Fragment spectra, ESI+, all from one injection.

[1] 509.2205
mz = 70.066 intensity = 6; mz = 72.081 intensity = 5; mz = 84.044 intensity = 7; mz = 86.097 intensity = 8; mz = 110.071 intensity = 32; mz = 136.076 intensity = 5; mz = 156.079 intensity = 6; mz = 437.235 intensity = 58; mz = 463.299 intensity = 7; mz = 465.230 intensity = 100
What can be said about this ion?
By mass alone: 110.071 C5H8N3+, 86.097 C5H12N+, 84.044 C4H6NO+, 72.081 C4H10N+, 70.066 C4H8N+. Commonly read as 110.071 (histidine immonium), though other structures fit. Retention time: 6.9 min. Collision energy 32.

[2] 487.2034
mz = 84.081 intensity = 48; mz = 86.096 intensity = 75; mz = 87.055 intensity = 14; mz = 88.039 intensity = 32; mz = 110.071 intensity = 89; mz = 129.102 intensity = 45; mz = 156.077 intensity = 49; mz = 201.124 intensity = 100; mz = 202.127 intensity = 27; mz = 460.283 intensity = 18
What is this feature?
Likely formula C20H30N4O10 ([M+H]+, ion C20H31N4O10+). This scan alone may not settle the call. (p = 0.71) The spectrum may be mixed. Retention time: 6.8 min. Collision energy 32.
Fragment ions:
  84.081 C5H10N+
  86.096 C5H12N+
  87.055 C3H7N2O+
  88.039 C3H6NO2+
  110.071 C5H8N3+
  129.102 C6H13N2O+
  156.077 C6H10N3O2+
  201.124 C9H17N2O3+

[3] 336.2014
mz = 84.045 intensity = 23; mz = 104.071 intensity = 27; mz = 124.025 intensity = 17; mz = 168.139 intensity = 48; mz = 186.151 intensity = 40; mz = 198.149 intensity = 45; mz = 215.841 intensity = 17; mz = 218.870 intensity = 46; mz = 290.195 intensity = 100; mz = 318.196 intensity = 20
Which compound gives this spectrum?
Precursor loses CH2O2 to 290.195. By mass alone: 104.071 C4H10NO2+, 84.045 C4H6NO+. Commonly read as 84.045 (glutamate or glutamine fragment), though other structures fit. Retention time: 6.7 min. Collision energy 32.

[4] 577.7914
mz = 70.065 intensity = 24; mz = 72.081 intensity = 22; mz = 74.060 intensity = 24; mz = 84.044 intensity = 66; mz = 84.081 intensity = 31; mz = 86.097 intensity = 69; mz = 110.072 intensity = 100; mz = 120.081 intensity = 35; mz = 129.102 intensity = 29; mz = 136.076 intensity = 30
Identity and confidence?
By mass alone: 136.076 C8H10NO+, 129.102 C6H13N2O+, 120.081 C8H10N+, 110.072 C5H8N3+, 86.097 C5H12N+, 84.081 C5H10N+, 84.044 C4H6NO+, 74.060 C3H8NO+, 72.081 C4H10N+, 70.065 C4H8N+. Commonly read as 136.076 (tyrosine immonium), 120.081 (phenylalanine immonium), 110.072 (histidine immonium), though other structures fit. Retention time: 6.5 min. Collision energy 32.

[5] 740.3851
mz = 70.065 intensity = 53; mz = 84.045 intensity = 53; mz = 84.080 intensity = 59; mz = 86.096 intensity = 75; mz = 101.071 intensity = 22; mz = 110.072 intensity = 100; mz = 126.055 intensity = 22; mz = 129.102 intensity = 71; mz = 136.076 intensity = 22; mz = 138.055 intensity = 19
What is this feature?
By mass alone: 138.055 C7H8NO2+, 136.076 C8H10NO+, 129.102 C6H13N2O+, 126.055 C6H8NO2+, 110.072 C5H8N3+, 101.071 C4H9N2O+, 86.096 C5H12N+, 84.080 C5H10N+, 84.045 C4H6NO+, 70.065 C4H8N+. Commonly read as 136.076 (tyrosine immonium), 110.072 (histidine immonium), 86.096 (leucine or isoleucine immonium), though other structures fit. The spectrum may be mixed. Retention time: 6.7 min. Collision energy 32.

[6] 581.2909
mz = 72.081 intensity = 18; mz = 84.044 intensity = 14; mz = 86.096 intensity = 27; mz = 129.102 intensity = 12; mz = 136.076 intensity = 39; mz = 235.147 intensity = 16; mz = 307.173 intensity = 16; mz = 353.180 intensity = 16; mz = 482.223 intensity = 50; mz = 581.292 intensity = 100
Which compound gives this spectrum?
Likely formula C24H42N6O9 ([M+Na]+, ion C24H42N6NaO9+). Class: Carboxylic acids and derivatives. This scan alone may not settle the call. (p = 0.92). Retention time: 7.0 min. Collision energy 32.
Fragment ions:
  72.081 C4H10N+
  84.044 C4H6NO+
  86.096 C5H12N+
  129.102 C6H13N2O+
  136.076 C8H10NO+
  307.173 C10H23N6O5+
  581.292 precursor
Possible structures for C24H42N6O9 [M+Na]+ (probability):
  0.16 CC(C)C(NC(=O)C(CCC(=O)O)NC(=O)C(NC(=O)C(NC(=O)C(N)CC(N)=O)C(C)C)C(C)C)C(=O)O (in silico)
  0.84 something else

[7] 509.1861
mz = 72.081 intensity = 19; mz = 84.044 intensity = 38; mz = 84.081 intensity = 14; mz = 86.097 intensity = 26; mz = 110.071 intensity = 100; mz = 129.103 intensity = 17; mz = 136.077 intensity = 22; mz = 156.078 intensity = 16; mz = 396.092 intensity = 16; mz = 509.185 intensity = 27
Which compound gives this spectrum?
Ion formula probably C20H30N4NaO10+. This ion alone may not settle the call. (p = 0.86) The spectrum may be mixed. Retention time: 6.8 min. Collision energy 32.
Fragment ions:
  72.081 C4H10N+
  84.044 C4H6NO+
  84.081 C5H10N+
  86.097 C5H12N+
  110.071 C5H8N3+
  129.103 C6H13N2O+
  136.077 C8H10NO+
  156.078 C9H11NNa+
  396.092 C17H18NO10+
  509.185 precursor

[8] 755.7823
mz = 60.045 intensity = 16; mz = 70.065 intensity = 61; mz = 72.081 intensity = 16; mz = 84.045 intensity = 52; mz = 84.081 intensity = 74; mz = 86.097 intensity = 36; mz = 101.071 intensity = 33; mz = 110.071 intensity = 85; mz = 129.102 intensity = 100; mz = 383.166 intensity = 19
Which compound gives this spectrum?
By mass alone: 129.102 C6H13N2O+, 110.071 C5H8N3+, 101.071 C4H9N2O+, 86.097 C5H12N+, 84.081 C5H10N+, 84.045 C4H6NO+, 72.081 C4H10N+, 70.065 C4H8N+, 60.045 C2H6NO+. Commonly read as 110.071 (histidine immonium), 86.097 (leucine or isoleucine immonium), 84.081 (lysine or pipecolate immonium), though other structures fit. Retention time: 6.7 min. Collision energy 32.

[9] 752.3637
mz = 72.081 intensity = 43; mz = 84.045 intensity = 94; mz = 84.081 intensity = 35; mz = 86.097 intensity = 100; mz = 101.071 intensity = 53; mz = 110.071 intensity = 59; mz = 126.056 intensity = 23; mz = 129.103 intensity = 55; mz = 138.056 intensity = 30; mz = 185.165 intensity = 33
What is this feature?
By mass alone: 138.056 C7H8NO2+, 129.103 C6H13N2O+, 110.071 C5H8N3+, 101.071 C4H9N2O+, 86.097 C5H12N+, 84.081 C5H10N+, 84.045 C4H6NO+, 72.081 C4H10N+. Commonly read as 110.071 (histidine immonium), 86.097 (leucine or isoleucine immonium), 84.081 (lysine or pipecolate immonium), though other structures fit. The spectrum may be mixed. Retention time: 6.9 min. Collision energy 32.

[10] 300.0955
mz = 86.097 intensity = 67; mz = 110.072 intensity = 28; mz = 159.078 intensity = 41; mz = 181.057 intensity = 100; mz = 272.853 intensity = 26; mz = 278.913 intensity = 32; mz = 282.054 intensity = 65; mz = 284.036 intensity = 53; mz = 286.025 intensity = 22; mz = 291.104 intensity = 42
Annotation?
By mass alone: 110.072 C5H8N3+, 86.097 C5H12N+. Commonly read as 110.072 (histidine immonium), 86.097 (leucine or isoleucine immonium), though other structures fit. Retention time: 6.5 min. Collision energy 32.

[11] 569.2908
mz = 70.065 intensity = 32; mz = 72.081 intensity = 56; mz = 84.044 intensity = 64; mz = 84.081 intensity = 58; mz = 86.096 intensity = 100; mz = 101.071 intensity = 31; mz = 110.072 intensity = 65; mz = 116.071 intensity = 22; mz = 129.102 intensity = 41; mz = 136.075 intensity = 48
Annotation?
By mass alone: 129.102 C6H13N2O+, 116.071 C5H10NO2+, 101.071 C4H9N2O+, 86.096 C5H12N+, 84.081 C5H10N+, 84.044 C4H6NO+, 72.081 C4H10N+, 70.065 C4H8N+. Commonly read as 86.096 (leucine or isoleucine immonium), 84.081 (lysine or pipecolate immonium), 84.044 (glutamate or glutamine fragment), though other structures fit. Formula candidates: C23H42N6NaO9+ 0.15. The spectrum may be mixed. Retention time: 6.9 min. Collision energy 32.

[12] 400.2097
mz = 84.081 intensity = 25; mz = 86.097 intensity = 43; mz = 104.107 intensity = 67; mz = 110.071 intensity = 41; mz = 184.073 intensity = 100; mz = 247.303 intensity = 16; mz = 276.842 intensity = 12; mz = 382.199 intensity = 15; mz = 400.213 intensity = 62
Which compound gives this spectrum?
Precursor loses H2O to 382.199. By mass alone: 110.071 C5H8N3+, 104.107 C5H14NO+, 86.097 C5H12N+, 84.081 C5H10N+. Commonly read as 110.071 (histidine immonium), 104.107 (choline), 84.081 (lysine or pipecolate immonium), though other structures fit. Retention time: 6.5 min. Collision energy 32.

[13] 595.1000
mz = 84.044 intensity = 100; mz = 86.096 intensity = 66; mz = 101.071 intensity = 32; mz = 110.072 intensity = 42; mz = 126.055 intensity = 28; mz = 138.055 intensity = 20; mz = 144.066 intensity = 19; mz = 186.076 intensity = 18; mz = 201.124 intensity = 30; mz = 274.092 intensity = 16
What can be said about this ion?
By mass alone: 144.066 C6H10NO3+, 138.055 C7H8NO2+, 126.055 C6H8NO2+, 110.072 C5H8N3+, 101.071 C4H9N2O+, 86.096 C5H12N+, 84.044 C4H6NO+. Commonly read as 110.072 (histidine immonium), 86.096 (leucine or isoleucine immonium), 84.044 (glutamate or glutamine fragment), though other structures fit. Formula candidates: C19H23N4O18+ 0.19. The spectrum may be mixed. Retention time: 6.6 min. Collision energy 32.

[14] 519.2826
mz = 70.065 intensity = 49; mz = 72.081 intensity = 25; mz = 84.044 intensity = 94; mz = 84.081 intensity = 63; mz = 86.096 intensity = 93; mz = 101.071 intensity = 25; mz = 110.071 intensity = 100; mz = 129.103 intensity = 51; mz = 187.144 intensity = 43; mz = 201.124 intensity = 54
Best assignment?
Ion formula probably C26H44KN2O6+. This ion alone may not settle the call. (p = 0.76) The spectrum may be mixed. Retention time: 6.4 min. Collision energy 32.
Fragment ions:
  70.065 C4H8N+
  72.081 C4H10N+
  84.044 C4H6NO+
  84.081 C5H10N+
  86.096 C5H12N+
  101.071 C4H9N2O+
  129.103 C6H13N2O+
  187.144 C9H19N2O2+
  201.124 C9H17N2O3+

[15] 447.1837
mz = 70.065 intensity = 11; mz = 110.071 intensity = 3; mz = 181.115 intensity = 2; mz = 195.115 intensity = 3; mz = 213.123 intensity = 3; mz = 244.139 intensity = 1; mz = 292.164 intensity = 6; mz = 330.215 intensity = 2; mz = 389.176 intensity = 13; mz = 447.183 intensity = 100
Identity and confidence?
By mass alone: 110.071 C5H8N3+, 70.065 C4H8N+. Commonly read as 110.071 (histidine immonium), 70.065 (proline immonium), though other structures fit. Retention time: 6.7 min. Collision energy 32.

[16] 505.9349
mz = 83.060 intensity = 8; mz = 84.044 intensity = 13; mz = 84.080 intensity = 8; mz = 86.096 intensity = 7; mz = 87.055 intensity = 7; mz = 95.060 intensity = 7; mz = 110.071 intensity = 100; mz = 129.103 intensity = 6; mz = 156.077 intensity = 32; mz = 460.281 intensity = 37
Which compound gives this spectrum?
By mass alone: 156.077 C6H10N3O2+, 129.103 C6H13N2O+, 110.071 C5H8N3+, 95.060 C5H7N2+, 87.055 C3H7N2O+, 86.096 C5H12N+, 84.080 C5H10N+, 84.044 C4H6NO+, 83.060 C4H7N2+. Commonly read as 110.071 (histidine immonium), though other structures fit. The spectrum may be mixed. Retention time: 6.9 min. Collision energy 32.

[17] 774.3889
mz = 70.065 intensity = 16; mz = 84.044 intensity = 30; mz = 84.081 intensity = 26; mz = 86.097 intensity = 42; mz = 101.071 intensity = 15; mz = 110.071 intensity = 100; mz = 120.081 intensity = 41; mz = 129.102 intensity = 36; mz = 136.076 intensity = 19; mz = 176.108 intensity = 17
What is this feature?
By mass alone: 136.076 C8H10NO+, 129.102 C6H13N2O+, 120.081 C8H10N+, 110.071 C5H8N3+, 101.071 C4H9N2O+, 86.097 C5H12N+, 84.081 C5H10N+, 84.044 C4H6NO+, 70.065 C4H8N+. Commonly read as 136.076 (tyrosine immonium), 120.081 (phenylalanine immonium), 110.071 (histidine immonium), though other structures fit. Retention time: 6.8 min. Collision energy 32.

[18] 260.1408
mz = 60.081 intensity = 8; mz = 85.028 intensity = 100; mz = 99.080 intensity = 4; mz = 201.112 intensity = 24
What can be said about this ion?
By mass alone: 85.028 C4H5O2+, 60.081 C3H10N+. Commonly read as 85.028 (the acylcarnitine marker), though other structures fit. Formula candidates: C12H23NO3P+ 0.53. The first would be C12H22NO3P as [M+H]+. The spectrum may be mixed. Retention time: 6.7 min. Collision energy 32.

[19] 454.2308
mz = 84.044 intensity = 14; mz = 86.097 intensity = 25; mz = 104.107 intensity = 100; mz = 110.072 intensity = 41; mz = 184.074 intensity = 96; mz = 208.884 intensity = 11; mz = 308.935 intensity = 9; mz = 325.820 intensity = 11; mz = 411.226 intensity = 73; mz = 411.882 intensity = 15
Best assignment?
Precursor loses HNCO to 411.226. By mass alone: 110.072 C5H8N3+, 104.107 C5H14NO+, 86.097 C5H12N+, 84.044 C4H6NO+. Commonly read as 110.072 (histidine immonium), 104.107 (choline), though other structures fit. Formula candidates: C23H33N3NaO5+ 0.18. The spectrum may be mixed. Retention time: 6.9 min. Collision energy 32.

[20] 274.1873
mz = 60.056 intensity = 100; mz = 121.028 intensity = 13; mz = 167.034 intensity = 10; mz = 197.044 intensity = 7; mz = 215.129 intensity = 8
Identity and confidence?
Unassigned. Retention time: 6.5 min. Collision energy 32.

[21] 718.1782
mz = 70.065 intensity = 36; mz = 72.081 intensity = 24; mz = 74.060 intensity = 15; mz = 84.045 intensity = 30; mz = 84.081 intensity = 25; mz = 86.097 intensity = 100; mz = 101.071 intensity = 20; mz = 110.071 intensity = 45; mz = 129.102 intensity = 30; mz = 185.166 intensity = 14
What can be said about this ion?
By mass alone: 129.102 C6H13N2O+, 110.071 C5H8N3+, 101.071 C4H9N2O+, 86.097 C5H12N+, 84.081 C5H10N+, 84.045 C4H6NO+, 74.060 C3H8NO+, 72.081 C4H10N+, 70.065 C4H8N+. Commonly read as 110.071 (histidine immonium), 86.097 (leucine or isoleucine immonium), 84.081 (lysine or pipecolate immonium), though other structures fit. Formula candidates: C24H36N3O22+ 0.18. The spectrum may be mixed. Retention time: 6.9 min. Collision energy 32.

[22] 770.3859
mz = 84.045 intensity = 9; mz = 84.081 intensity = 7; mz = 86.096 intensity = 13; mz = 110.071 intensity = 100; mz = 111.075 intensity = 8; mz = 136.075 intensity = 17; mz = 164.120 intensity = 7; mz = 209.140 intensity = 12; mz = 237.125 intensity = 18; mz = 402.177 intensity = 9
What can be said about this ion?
By mass alone: 136.075 C8H10NO+, 110.071 C5H8N3+, 86.096 C5H12N+, 84.081 C5H10N+, 84.045 C4H6NO+. Commonly read as 136.075 (tyrosine immonium), 110.071 (histidine immonium), though other structures fit. The spectrum may be mixed. Retention time: 6.9 min. Collision energy 32.

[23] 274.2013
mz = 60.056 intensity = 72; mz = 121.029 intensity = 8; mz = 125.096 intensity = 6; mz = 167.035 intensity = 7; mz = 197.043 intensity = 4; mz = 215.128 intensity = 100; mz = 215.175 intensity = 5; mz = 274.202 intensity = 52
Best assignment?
Ion formula probably C14H28NO4+. (p = 0.59). Retention time: 6.5 min. Collision energy 32.
Fragment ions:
  121.029 C7H5O2+
  125.096 C8H13O+
  215.128 C11H19O4+ loss of C3H9N
  274.202 precursor
Possible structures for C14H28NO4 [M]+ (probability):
  0.09 2-(8-carboxyoctanoyloxy)ethyl-trimethylazanium, C[N+](C)(C)CCOC(=O)CCCCCCCC(=O)O (in silico)
  0.05 2-(8-methoxy-8-oxooctanoyl)oxyethyl-trimethylazanium, COC(=O)CCCCCCC(=O)OCC[N+](C)(C)C
  0.86 something else

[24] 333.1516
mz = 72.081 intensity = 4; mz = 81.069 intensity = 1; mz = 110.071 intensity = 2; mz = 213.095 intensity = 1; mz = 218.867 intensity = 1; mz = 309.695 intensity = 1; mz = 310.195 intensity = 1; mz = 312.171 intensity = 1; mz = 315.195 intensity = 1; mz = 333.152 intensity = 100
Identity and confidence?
By mass alone: 110.071 C5H8N3+, 72.081 C4H10N+. Commonly read as 110.071 (histidine immonium), though other structures fit. Formula candidates: C11H21N6O6+ 0.18. Retention time: 6.9 min. Collision energy 32.

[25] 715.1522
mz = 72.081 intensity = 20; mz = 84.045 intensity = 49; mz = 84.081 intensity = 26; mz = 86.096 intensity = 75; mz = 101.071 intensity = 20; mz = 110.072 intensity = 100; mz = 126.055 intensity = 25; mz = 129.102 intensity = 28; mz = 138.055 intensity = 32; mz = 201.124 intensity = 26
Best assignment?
By mass alone: 129.102 C6H13N2O+, 126.055 C6H8NO2+, 110.072 C5H8N3+, 101.071 C4H9N2O+, 86.096 C5H12N+, 84.081 C5H10N+, 84.045 C4H6NO+, 72.081 C4H10N+. Commonly read as 110.072 (histidine immonium), 86.096 (leucine or isoleucine immonium), 84.081 (lysine or pipecolate immonium), though other structures fit. Retention time: 6.4 min. Collision energy 32.

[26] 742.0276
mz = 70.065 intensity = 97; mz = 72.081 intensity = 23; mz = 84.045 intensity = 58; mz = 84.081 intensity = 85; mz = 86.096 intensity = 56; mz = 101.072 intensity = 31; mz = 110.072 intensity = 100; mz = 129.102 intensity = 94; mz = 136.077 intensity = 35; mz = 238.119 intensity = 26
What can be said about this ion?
By mass alone: 129.102 C6H13N2O+, 110.072 C5H8N3+, 86.096 C5H12N+, 84.081 C5H10N+, 84.045 C4H6NO+, 72.081 C4H10N+, 70.065 C4H8N+. Commonly read as 110.072 (histidine immonium), 86.096 (leucine or isoleucine immonium), 84.081 (lysine or pipecolate immonium), though other structures fit. Retention time: 6.5 min. Collision energy 32.

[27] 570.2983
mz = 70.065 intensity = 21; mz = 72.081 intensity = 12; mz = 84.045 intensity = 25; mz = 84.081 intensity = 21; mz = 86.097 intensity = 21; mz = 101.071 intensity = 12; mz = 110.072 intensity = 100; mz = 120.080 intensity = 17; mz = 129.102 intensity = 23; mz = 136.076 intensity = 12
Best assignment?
By mass alone: 136.076 C8H10NO+, 129.102 C6H13N2O+, 110.072 C5H8N3+, 101.071 C4H9N2O+, 86.097 C5H12N+, 84.081 C5H10N+, 84.045 C4H6NO+, 72.081 C4H10N+, 70.065 C4H8N+. Commonly read as 110.072 (histidine immonium), 86.097 (leucine or isoleucine immonium), 84.081 (lysine or pipecolate immonium), though other structures fit. The spectrum may be mixed. Retention time: 6.4 min. Collision energy 32.

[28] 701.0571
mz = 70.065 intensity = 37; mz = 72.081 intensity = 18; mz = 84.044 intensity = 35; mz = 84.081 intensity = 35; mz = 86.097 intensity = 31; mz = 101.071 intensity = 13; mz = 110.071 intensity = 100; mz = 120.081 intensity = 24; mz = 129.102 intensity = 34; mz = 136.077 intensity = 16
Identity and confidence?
By mass alone: 129.102 C6H13N2O+, 120.081 C8H10N+, 110.071 C5H8N3+, 101.071 C4H9N2O+, 86.097 C5H12N+, 84.081 C5H10N+, 84.044 C4H6NO+, 72.081 C4H10N+, 70.065 C4H8N+. Commonly read as 120.081 (phenylalanine immonium), 110.071 (histidine immonium), 86.097 (leucine or isoleucine immonium), though other structures fit. Formula candidates: C35H19BrFN6O5+ 0.21. Retention time: 6.7 min. Collision energy 32.

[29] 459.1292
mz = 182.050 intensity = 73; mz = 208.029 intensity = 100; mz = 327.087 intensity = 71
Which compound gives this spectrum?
Likely CSc1nc(NC(=O)NC(C(=O)O)C(C)O)c2ncn(C3OC(CO)C(O)C3O)c2n1 (C16H22N6O8S, [M+H]+). (p = 0.74). Retention time: 6.7 min. Collision energy 32.
Fragment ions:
  182.050 C6H8N5S+
  208.029 C7H6N5OS+
  327.087 C11H15N6O4S+
Possible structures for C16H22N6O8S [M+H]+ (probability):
  0.74 CSc1nc(NC(=O)NC(C(=O)O)C(C)O)c2ncn(C3OC(CO)C(O)C3O)c2n1
  0.26 something else

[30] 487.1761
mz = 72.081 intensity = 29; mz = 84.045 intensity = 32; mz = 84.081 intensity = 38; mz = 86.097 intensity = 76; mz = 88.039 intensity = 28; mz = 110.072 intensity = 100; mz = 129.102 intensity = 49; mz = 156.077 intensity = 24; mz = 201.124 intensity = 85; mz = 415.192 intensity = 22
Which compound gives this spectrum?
By mass alone: 156.077 C6H10N3O2+, 129.102 C6H13N2O+, 110.072 C5H8N3+, 88.039 C3H6NO2+, 86.097 C5H12N+, 84.081 C5H10N+, 84.045 C4H6NO+, 72.081 C4H10N+. Commonly read as 110.072 (histidine immonium), 86.097 (leucine or isoleucine immonium), 84.081 (lysine or pipecolate immonium), though other structures fit. The spectrum may be mixed. Retention time: 6.5 min. Collision energy 32.

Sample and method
Acquired on: Thermo Q Exactive HF-X Orbitrap
Study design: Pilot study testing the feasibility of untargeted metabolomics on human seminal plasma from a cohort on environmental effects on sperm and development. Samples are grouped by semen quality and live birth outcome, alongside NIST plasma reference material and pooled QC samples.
Run details: run type: pooled QC; material: Seminal plasma; chromatography: Reversed phase; Acquity UPLC HSS T3 C18 (100 x 2.1mm, 1.8um)
Title: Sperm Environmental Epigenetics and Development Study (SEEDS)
